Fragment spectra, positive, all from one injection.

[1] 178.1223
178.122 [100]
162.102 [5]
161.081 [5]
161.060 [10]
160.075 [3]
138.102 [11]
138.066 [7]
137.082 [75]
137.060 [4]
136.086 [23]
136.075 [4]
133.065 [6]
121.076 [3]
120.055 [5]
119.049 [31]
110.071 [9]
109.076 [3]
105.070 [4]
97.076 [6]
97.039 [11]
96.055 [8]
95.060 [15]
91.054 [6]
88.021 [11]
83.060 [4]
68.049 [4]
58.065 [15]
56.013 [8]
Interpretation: Composition C11H16NO+; not identified further. It comes off at 663 s.

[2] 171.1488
171.149 [100] [precursor]
130.159 [4]
100.112 [7] [C6H14N+]
90.074 [1]
89.071 [56] [C3H9N2O+]
83.085 [8] [C6H11+]
72.044 [30] [C3H6NO+]
55.054 [2]
Interpretation: [M+H]+ of C9H18N2O; best candidate, uncertain: 3-Cyclohexyl-1,1-dimethylurea, CN(C)C(=O)NC1CCCCC1. (p = 0.53). It comes off at 664 s.
Structure candidates for C9H18N2O [M+H]+, most likely first: 3-Cyclohexyl-1,1-dimethylurea, CN(C)C(=O)NC1CCCCC1, p=0.53; none of these, p=0.47

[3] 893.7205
893.714 [100] [precursor]
637.475 [8]
615.499 [8]
613.482 [24] [C39H65O5+]
611.467 [9] [C39H63O5+]
599.503 [11] [C39H67O4+]
319.225 [6] [C18H32NaO3+]
310.281 [7]
309.278 [21] [C20H37O2+]
277.216 [23] [C18H29O2+]
261.221 [7] [C18H29O+]
179.142 [7] [C12H19O+]
149.132 [7] [C11H17+]
135.116 [10] [C10H15+]
133.101 [8] [C10H13+]
121.101 [10] [C9H13+]
109.101 [12] [C8H13+]
107.085 [10] [C8H11+]
97.101 [7] [C7H13+]
95.085 [21] [C7H11+]
93.070 [12] [C7H9+]
89.060 [7]
83.085 [11] [C6H11+]
81.070 [26] [C6H9+]
79.054 [8] [C6H7+]
71.085 [7] [C5H11+]
69.070 [9] [C5H9+]
67.054 [16] [C5H7+]
Interpretation: Best ion formula, uncertain: C55H98NaO7+. It comes off at 669 s.

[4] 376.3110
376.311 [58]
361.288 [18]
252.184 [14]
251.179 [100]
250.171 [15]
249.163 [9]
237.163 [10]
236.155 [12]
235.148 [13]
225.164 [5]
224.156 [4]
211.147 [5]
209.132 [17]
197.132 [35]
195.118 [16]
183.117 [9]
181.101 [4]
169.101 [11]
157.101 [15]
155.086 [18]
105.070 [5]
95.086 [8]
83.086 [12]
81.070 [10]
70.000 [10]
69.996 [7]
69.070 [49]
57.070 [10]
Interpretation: Small ions: 169.101 C13H13+, 157.101 C12H13+, 155.086 C12H11+, 95.086 C7H11+, 83.086 C6H11+, 81.070 C6H9+, 69.070 C5H9+, 57.070 C4H9+. It comes off at 677 s.

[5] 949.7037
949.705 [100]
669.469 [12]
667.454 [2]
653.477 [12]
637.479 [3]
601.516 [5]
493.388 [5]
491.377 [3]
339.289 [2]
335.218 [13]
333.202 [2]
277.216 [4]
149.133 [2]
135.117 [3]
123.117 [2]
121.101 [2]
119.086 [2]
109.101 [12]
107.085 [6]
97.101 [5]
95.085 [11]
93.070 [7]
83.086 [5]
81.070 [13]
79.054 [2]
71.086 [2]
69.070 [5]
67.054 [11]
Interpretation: Small ions: 149.133 C11H17+, 135.117 C10H15+, 123.117 C9H15+, 121.101 C9H13+, 119.086 C9H11+, 109.101 C8H13+, 107.085 C8H11+, 97.101 C7H13+, 95.085 C7H11+, 93.070 C7H9+, 83.086 C6H11+, 81.070 C6H9+, 79.054 C6H7+, 71.086 C5H11+, 69.070 C5H9+, 67.054 C5H7+. It comes off at 671 s.

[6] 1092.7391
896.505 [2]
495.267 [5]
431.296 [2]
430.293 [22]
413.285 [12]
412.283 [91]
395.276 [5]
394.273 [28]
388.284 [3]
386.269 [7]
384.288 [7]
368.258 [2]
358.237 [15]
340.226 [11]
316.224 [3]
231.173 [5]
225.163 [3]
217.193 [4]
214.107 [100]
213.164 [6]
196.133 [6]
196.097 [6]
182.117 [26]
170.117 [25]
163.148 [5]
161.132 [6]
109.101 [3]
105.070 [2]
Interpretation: Small ions: 170.117 C9H16NO2+, 161.132 C12H17+. It comes off at 671 s.

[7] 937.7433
937.743 [100] [precursor]
807.606 [3]
657.503 [6]
656.492 [6]
655.488 [18] [C39H68NaO6+]
654.479 [4]
337.235 [6] [C18H34NaO4+]
336.223 [3]
335.218 [15] [C18H32NaO4+]
313.273 [3] [C19H37O3+]
310.281 [6]
309.278 [18] [C20H37O2+]
277.216 [2] [C18H29O2+]
135.116 [3] [C10H15+]
133.086 [4]
121.101 [5] [C9H13+]
109.101 [6] [C8H13+]
107.086 [3] [C8H11+]
97.101 [4] [C7H13+]
95.085 [9] [C7H11+]
93.070 [4] [C7H9+]
89.060 [6]
83.085 [5] [C6H11+]
81.070 [9] [C6H9+]
79.054 [3] [C6H7+]
71.086 [3] [C5H11+]
69.070 [5] [C5H9+]
67.054 [6] [C5H7+]
Interpretation: Best ion formula, uncertain: C57H102NaO8+. It comes off at 668 s.

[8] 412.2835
412.284 [64] [precursor]
395.276 [5]
394.273 [31] [C26H36NO2+]
384.289 [9] [C25H38NO2+]
243.174 [4]
231.174 [9] [C16H23O+]
225.163 [10] [C17H21+]
224.164 [7] [C13H22NO2+]
217.195 [9] [C16H25+]
215.110 [7]
214.107 [100]
213.163 [15] [C16H21+]
201.163 [5] [C15H21+]
199.148 [3]
196.133 [7] [C11H18NO2+]
196.096 [10] [C10H14NO3+]
183.120 [5]
182.117 [69] [C10H16NO2+]
170.117 [16] [C9H16NO2+]
168.102 [2]
161.132 [3]
147.116 [2]
143.085 [9] [C11H11+]
140.034 [3]
119.085 [4] [C9H11+]
109.101 [4] [C8H13+]
97.065 [4]
95.085 [4]
Interpretation: Composition C26H38NO3+; not identified further. Class: Prenol lipids. (p = 0.99). It comes off at 667 s.

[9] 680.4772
664.455 [11]
663.452 [40] [C42H64O4P+]
608.393 [11]
607.390 [49] [C38H56O4P+]
552.331 [10]
551.328 [50] [C34H48O4P+]
496.268 [18]
495.265 [100] [C30H40O4P+]
440.206 [7]
439.202 [49] [C26H32O4P+]
384.143 [3]
383.140 [20] [C22H24O4P+]
327.076 [5] [C18H16O4P+]
57.070 [8] [C4H9+]
Interpretation: [M+NH4]+ of C42H63O4P, probably Tris(2,4-di-tert-butylphenyl)phosphate, CC(C)(C)c1ccc(OP(=O)(Oc2ccc(C(C)(C)C)cc2C(C)(C)C)Oc2ccc(C(C)(C)C)cc2C(C)(C)C)c(C(C)(C)C)c1. Class: Organic phosphoric acids and derivatives. (p = 0.86). It comes off at 670 s.
Structure candidates for C42H63O4P [M+NH4]+, most likely first: Tris(2,4-di-tert-butylphenyl)phosphate, CC(C)(C)c1ccc(OP(=O)(Oc2ccc(C(C)(C)C)cc2C(C)(C)C)Oc2ccc(C(C)(C)C)cc2C(C)(C)C)c(C(C)(C)C)c1, p=0.86; none of these, p=0.14

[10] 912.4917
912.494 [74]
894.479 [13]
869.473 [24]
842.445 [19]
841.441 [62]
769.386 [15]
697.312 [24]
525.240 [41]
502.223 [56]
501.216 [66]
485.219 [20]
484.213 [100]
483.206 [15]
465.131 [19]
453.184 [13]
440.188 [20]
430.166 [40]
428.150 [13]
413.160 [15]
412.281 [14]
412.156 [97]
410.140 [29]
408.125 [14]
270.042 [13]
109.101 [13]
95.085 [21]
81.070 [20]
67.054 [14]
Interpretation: Neutral losses: H2O to 894.479. Small ions: 109.101 C8H13+, 95.085 C7H11+, 81.070 C6H9+, 67.054 C5H7+. It comes off at 666 s.

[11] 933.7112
933.712 [100] [precursor]
773.625 [4]
653.473 [16] [C39H66NaO6+]
651.457 [6] [C39H64NaO6+]
637.479 [7] [C39H66NaO5+]
617.510 [4] [C37H70NaO5+]
616.499 [5]
615.495 [9]
603.533 [7]
601.518 [5] [C39H69O4+]
491.371 [4]
335.219 [12] [C18H32NaO4+]
317.208 [7] [C18H30NaO3+]
277.216 [5] [C18H29O2+]
149.132 [4] [C11H17+]
135.116 [7] [C10H15+]
133.101 [3] [C10H13+]
121.101 [8] [C9H13+]
109.101 [10] [C8H13+]
107.085 [5] [C8H11+]
97.101 [6] [C7H13+]
95.085 [15] [C7H11+]
93.070 [8] [C7H9+]
83.085 [7] [C6H11+]
81.070 [16] [C6H9+]
79.054 [4] [C6H7+]
69.070 [7] [C5H9+]
67.054 [11] [C5H7+]
Interpretation: Best ion formula, uncertain: C57H98NaO8+. It comes off at 668 s.

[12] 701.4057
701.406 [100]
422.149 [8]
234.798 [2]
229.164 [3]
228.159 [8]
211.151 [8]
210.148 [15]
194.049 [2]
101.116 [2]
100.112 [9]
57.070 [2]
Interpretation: Best ion formula, uncertain: C42H63KO4P+. Another ion of the same compound would help confirm this. It comes off at 678 s.

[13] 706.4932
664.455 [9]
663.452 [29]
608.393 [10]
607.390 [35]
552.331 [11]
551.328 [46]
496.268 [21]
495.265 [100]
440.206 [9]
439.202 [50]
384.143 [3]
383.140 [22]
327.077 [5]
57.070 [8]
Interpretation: Small ions: 57.070 C4H9+. Candidate ion formulas, none certain: C46H64N3O3+ (score 0.25, explains 70%). It comes off at 670 s.

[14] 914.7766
871.481 [18]
843.446 [43]
526.243 [16]
503.225 [31]
502.221 [28]
486.219 [22]
485.216 [39]
484.212 [28]
414.163 [18]
413.159 [36]
412.155 [27]
310.281 [18]
309.278 [100] [C20H37O2+]
261.221 [14] [C18H29O+]
149.132 [16] [C11H17+]
135.117 [18] [C10H15+]
133.086 [20]
121.101 [22] [C9H13+]
109.101 [24] [C8H13+]
107.085 [17] [C8H11+]
97.101 [14] [C7H13+]
95.085 [46] [C7H11+]
93.070 [22] [C7H9+]
89.060 [26]
83.085 [22] [C6H11+]
81.070 [45] [C6H9+]
69.070 [19] [C5H9+]
67.054 [26] [C5H7+]
Interpretation: Ion C57H104NO7+, likely [M+NH4]+ of C57H100O7; structure open. (p = 0.90). It comes off at 664 s.

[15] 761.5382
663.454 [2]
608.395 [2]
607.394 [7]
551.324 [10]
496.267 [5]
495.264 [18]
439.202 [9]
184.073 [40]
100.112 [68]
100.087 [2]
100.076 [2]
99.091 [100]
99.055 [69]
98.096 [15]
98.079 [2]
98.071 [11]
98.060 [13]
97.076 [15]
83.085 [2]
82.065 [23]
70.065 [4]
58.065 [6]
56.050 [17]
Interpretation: Small ions: 100.112 C6H14N+, 99.091 C5H11N2+, 99.055 C4H7N2O+, 98.096 C6H12N+, 98.071 C4H8N3+, 98.060 C5H8NO+, 97.076 C5H9N2+, 82.065 C5H8N+, 58.065 C3H8N+, 56.050 C3H6N+. It comes off at 675 s.

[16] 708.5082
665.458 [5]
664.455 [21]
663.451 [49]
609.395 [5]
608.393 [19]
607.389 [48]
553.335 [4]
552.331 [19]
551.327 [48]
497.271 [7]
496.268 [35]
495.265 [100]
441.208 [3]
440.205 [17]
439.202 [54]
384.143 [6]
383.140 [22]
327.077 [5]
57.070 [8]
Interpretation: Neutral losses: C2H7N to 663.451. Small ions: 57.070 C4H9+. Candidate ion formulas, none certain: C46H66N3O3+ (score 0.11, explains 56%). It comes off at 670 s.

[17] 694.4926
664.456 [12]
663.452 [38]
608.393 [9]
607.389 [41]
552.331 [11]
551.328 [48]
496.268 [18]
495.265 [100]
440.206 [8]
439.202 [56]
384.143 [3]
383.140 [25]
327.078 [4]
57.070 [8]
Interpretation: Neutral losses: CH5N to 663.452. Small ions: 57.070 C4H9+. It comes off at 672 s.

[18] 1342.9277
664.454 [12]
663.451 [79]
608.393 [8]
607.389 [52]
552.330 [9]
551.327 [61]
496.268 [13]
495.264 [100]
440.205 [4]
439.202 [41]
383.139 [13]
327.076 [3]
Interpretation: Best ion formula, uncertain: C84H130NO8P2+. Another ion of the same compound would help confirm this. Some main peaks are unassigned, so the spectrum may be mixed. It comes off at 673 s.

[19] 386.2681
386.268 [100] [precursor]
369.261 [10]
368.257 [56] [C24H34NO2+]
358.273 [5] [C23H36NO2+]
311.188 [6]
217.159 [4] [C15H21O+]
215.110 [5]
214.107 [90]
210.149 [2]
199.148 [9] [C15H19+]
197.136 [2]
196.133 [23] [C11H18NO2+]
196.096 [7] [C10H14NO3+]
191.179 [16] [C14H23+]
189.163 [6] [C14H21+]
182.117 [6] [C10H16NO2+]
175.148 [9] [C13H19+]
174.135 [3]
173.132 [23] [C13H17+]
171.120 [3]
170.117 [44] [C9H16NO2+]
147.116 [4] [C11H15+]
145.101 [2]
135.117 [4]
121.101 [4] [C9H13+]
119.085 [4] [C9H11+]
107.085 [2]
95.085 [5] [C7H11+]
Interpretation: Ion C24H36NO3+, likely [M+H]+ of C24H35NO3; structure open. (p = 0.92). It comes off at 665 s.

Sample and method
Sample origin: Alternaria
Acquired on: Q Exactive
Material: fungal culture extract
Time: 3 weeks
Extract: ethyl acetate
Method: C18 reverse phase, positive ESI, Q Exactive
Data set: Chemical and Genetic Fungal Diversity
Repository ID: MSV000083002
